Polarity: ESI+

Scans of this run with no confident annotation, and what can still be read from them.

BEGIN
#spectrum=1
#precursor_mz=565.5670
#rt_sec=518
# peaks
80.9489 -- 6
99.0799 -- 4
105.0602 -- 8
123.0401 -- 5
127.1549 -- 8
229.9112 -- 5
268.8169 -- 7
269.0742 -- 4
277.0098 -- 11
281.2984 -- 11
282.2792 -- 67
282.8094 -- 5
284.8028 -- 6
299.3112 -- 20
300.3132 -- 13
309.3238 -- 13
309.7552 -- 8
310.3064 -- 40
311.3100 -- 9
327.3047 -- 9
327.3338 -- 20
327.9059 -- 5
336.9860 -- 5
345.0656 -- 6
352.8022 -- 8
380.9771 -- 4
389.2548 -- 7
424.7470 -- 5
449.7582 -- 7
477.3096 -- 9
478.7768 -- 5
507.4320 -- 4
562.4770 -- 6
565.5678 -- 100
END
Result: Ion formula probably C36H73N2O2+.

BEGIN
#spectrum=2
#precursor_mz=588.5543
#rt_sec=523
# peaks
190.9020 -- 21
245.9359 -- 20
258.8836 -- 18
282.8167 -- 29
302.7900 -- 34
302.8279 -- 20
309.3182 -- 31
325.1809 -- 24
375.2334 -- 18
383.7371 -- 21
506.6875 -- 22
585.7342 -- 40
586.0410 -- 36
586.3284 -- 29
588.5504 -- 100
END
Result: Reads as inorganic or metal-containing ion.

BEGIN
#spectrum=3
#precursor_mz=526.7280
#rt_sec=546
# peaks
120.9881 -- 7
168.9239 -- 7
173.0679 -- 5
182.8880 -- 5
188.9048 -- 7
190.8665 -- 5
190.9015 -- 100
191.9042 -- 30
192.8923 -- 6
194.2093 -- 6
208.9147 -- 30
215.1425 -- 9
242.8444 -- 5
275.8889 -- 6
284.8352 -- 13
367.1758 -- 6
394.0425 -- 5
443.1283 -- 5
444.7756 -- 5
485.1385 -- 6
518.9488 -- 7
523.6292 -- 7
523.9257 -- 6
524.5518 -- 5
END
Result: Reads as inorganic or metal-containing ion.

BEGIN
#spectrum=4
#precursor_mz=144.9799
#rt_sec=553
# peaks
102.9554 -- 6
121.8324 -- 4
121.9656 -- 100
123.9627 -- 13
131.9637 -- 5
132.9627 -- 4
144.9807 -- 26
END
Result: Reads as inorganic or metal-containing ion.

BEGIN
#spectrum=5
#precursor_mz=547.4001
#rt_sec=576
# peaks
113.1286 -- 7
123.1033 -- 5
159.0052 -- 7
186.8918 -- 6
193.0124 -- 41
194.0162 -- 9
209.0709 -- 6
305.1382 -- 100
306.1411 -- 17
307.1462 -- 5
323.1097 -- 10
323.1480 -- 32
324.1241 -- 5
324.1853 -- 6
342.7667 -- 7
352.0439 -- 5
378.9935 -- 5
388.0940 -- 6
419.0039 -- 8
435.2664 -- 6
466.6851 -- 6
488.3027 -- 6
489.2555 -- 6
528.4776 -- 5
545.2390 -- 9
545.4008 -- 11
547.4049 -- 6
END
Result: Likely formula C33H54O6 ([M+H]+, ion C33H55O6+). A better scan would help confirm this.
Annotated peaks: 193.0124 C9H5O5+; 305.1382 C17H21O5+; 323.1480 C17H23O6+
Chance of each structure for C33H54O6 [M+H]+: Tris(2-ethylhexyl)trimellitate, CCCCC(CC)COC(=O)c1ccc(C(=O)OCC(CC)CCCC)c(C(=O)OCC(CC)CCCC)c1: 30%; trioctyl benzene-1,2,4-tricarboxylate, CCCCCCCCOC(=O)c1ccc(C(=O)OCCCCCCCC)c(C(=O)OCCCCCCCC)c1: 21%; tris(2-methylheptyl) benzene-1,2,4-tricarboxylate, CCCCCC(C)COC(=O)c1ccc(C(=O)OCC(C)CCCCC)c(C(=O)OCC(C)CCCCC)c1: 6%; CCCCCC(C)COC(=O)c1ccc(C(=O)OCCC(C)CCCC)c(C(=O)OCCCCC(C)CC)c1: 3%; something else: 40%

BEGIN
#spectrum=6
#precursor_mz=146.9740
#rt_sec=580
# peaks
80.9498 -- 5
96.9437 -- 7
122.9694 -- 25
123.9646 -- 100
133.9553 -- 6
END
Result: Reads as inorganic or metal-containing ion.

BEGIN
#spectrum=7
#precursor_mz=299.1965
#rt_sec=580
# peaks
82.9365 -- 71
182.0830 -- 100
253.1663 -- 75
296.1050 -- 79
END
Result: Ion formula probably C15H27N2O4+.

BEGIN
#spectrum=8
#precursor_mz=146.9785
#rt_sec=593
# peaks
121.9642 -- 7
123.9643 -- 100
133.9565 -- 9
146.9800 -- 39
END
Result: Reads as inorganic or metal-containing ion.

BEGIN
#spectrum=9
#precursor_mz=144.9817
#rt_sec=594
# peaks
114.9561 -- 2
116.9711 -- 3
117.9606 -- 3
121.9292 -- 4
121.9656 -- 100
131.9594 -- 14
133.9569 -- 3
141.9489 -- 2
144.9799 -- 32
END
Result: Reads as inorganic or metal-containing ion.

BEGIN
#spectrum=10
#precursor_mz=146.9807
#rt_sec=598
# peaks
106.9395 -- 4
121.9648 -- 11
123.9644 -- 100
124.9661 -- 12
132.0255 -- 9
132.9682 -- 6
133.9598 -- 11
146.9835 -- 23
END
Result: Reads as inorganic or metal-containing ion.

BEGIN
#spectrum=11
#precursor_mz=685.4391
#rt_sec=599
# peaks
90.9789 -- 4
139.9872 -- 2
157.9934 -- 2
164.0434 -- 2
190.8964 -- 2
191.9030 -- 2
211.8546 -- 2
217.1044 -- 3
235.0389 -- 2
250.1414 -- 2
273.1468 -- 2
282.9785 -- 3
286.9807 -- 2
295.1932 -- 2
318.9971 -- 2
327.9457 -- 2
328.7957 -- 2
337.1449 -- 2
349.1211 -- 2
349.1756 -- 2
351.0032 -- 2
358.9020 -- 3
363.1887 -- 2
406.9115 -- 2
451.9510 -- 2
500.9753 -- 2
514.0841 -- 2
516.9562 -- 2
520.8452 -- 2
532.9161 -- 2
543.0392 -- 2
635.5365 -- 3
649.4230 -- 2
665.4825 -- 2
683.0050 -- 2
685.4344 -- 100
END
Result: Ion formula probably C42H63NaO4P+. Another ion of the same compound would help confirm this.

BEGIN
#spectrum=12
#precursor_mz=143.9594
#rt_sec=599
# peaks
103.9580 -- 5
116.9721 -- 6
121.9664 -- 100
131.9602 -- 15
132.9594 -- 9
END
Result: Reads as inorganic or metal-containing ion.

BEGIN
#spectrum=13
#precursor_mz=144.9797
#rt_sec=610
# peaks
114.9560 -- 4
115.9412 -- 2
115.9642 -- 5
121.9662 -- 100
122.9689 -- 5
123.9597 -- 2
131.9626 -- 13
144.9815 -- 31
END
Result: Reads as inorganic or metal-containing ion.

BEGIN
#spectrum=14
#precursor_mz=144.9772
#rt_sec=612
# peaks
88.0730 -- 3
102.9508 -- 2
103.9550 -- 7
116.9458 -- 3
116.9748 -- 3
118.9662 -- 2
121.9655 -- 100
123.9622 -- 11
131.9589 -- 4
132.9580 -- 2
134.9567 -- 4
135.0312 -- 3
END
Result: Reads as inorganic or metal-containing ion.

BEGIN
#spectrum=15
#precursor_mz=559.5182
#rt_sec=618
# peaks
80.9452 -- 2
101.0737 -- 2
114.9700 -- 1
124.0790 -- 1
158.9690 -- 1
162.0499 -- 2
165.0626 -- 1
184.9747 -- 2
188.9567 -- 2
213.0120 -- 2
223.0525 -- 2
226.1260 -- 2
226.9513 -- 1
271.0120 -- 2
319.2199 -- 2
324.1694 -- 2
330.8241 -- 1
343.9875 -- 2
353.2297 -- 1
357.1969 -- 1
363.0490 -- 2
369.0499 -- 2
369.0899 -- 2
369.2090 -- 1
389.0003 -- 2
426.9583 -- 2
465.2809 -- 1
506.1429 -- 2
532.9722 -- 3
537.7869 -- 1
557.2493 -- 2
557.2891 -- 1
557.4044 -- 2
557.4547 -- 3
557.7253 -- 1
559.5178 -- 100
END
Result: Ion formula probably C34H68N2NaO2+. Another ion of the same compound would help confirm this.

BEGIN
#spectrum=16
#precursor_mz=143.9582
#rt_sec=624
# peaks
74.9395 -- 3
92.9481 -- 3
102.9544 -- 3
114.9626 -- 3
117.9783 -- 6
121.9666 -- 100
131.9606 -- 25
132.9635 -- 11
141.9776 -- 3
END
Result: Reads as inorganic or metal-containing ion. A better scan would help confirm this.

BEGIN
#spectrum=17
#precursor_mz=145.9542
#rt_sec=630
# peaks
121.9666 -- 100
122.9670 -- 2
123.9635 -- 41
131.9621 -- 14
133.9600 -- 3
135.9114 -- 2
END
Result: Reads as inorganic or metal-containing ion.
